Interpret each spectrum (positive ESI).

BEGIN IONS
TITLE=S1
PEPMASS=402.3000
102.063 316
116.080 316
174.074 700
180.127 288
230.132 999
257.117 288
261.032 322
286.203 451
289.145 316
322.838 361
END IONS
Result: Best ion formula, uncertain: C25H40NO3+. Much of the strong signal is not assigned to this ion. Retention 349 s.

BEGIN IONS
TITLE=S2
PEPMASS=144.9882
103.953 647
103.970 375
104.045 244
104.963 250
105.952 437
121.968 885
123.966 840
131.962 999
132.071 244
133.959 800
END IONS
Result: Likely inorganic or metal-containing ion. Estimated probability 0.80. Retention 752 s.

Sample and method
The study covers: Acropora, Porites
Instrument: maXis
Study design: Coral holobionts on remote reef islands were sampled along transects across the interface with competing algae or other corals. Samples A to E run from coral, through the interaction zone, into the competitor. The study tests how self versus non-self interactions change the coral metabolome.
Extract: 70% methanol
Material: coral or algae tissue disc
Transect sample: A
Setting: Starbuck island
Method: maXis qTOF positive mode
Data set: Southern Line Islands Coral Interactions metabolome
